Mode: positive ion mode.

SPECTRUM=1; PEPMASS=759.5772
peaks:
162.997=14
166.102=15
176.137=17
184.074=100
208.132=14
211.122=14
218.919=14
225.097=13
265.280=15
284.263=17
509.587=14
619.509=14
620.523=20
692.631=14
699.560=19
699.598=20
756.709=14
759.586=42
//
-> Tentative composition C42H81NO8P+. What was isolated is the M+1 isotope of that ion. tR 11.7 min.

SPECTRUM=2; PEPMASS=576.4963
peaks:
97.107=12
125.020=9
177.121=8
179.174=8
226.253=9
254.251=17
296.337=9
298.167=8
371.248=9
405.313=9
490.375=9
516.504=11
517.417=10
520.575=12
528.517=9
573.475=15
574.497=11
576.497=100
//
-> Tentative composition C34H67NNaO4+. This ion alone may not settle the call. tR 10.6 min.

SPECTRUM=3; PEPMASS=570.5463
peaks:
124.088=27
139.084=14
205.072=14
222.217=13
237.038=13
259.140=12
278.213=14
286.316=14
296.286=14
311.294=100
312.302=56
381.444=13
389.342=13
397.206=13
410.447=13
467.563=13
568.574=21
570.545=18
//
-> Tentative composition C35H72NO4+. This scan alone may not settle the call. tR 11.5 min.

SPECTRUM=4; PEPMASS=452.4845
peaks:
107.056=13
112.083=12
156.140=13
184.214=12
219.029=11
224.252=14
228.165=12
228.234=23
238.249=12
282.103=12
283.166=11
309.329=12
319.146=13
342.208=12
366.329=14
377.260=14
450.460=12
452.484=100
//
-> Tentative composition C30H62NO+. This scan alone may not settle the call. Much of the strong signal is not assigned to this ion. tR 11.9 min.

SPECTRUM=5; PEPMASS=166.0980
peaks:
94.060=9
97.070=11
107.061=37 <C6H7N2+ loss of C2H5NO>
110.082=7
117.994=7
122.101=10
123.055=8 <C6H7N2O+ loss of C2H5N>
123.861=8
124.056=9
124.087=100 <C6H10N3+ loss of C2H2O>
125.063=7
125.090=11
126.065=8 <C5H8N3O+ loss of C3H4>
128.034=7
136.090=8
146.131=7
149.070=9 <C8H9N2O+ loss of NH3>
150.016=9
//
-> Tentative composition C8H12N3O+. Estimated probability 0.61. tR 10.5 min.

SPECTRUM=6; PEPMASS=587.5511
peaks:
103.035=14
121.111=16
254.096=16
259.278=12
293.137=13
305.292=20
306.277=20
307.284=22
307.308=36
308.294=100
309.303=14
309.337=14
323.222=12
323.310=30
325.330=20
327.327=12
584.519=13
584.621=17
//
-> Likely formula C38H70N2O2 ([M+H]+, ion C38H71N2O2+). tR 11.2 min.

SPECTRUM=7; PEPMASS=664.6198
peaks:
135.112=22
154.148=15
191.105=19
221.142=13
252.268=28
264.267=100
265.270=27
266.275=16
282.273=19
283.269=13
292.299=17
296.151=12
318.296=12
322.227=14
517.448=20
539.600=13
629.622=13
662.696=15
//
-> Tentatively the lipid Cer 42:2;O3 (C42H81NO4, [M+H]+). Much of the strong signal is not assigned to this ion. tR 11.4 min.

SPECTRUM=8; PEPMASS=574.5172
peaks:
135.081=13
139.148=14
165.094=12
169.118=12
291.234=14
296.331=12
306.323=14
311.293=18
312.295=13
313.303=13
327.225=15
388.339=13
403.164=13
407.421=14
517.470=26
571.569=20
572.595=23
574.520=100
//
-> Tentative composition C35H69NNaO3+. This ion alone may not settle the call. tR 11.5 min.

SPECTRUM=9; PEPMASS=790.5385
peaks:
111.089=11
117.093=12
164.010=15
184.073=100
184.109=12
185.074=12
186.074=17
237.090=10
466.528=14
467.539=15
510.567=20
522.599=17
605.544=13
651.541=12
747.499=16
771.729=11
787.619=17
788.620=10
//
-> Tentative composition C45H77NO8P+. tR 10.6 min.

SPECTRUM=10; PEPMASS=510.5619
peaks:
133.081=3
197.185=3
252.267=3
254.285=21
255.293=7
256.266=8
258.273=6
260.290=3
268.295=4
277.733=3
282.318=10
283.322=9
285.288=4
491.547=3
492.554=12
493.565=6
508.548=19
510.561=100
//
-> Tentative composition C34H72NO+. This scan alone may not settle the call. tR 11.4 min.

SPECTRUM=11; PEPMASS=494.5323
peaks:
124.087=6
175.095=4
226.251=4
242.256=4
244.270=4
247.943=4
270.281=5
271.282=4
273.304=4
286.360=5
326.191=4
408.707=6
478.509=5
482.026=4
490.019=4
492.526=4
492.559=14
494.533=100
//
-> Unknown. tR 10.8 min.

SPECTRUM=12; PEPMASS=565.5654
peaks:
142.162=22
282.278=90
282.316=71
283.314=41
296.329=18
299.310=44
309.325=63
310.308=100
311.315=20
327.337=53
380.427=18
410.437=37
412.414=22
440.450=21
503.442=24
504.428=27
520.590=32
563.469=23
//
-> Tentative composition C36H73N2O2+. This spectrum alone may not be enough to confirm it. tR 10.5 min.

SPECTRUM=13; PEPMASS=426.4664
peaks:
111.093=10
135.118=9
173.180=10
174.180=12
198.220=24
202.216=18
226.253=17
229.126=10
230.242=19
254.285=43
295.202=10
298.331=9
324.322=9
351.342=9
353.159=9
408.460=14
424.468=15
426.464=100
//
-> Tentative composition C28H60NO+. tR 11.7 min.

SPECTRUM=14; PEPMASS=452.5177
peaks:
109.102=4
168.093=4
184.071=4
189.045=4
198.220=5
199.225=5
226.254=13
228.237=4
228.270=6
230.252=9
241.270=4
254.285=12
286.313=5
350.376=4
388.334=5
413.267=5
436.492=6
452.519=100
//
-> Small ions: 109.102 C8H13+. tR 10.3 min.

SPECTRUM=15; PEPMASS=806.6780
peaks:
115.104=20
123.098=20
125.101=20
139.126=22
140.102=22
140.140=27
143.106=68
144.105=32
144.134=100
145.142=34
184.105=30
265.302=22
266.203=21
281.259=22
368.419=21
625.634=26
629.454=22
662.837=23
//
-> Unknown. tR 11.1 min.

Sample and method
Species named by the depositors: Pseudomonas aeruginosa group
Mass spectrometer: maXis
Study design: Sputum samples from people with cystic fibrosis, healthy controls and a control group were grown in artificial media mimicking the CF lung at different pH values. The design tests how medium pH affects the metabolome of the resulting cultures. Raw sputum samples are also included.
Sample: material: sputum culture in artificial CF medium; setting: pH 6; health: cystic fibrosis
Dataset: WinCF pH Experiments
Keywords: cystic fibrosis
MassIVE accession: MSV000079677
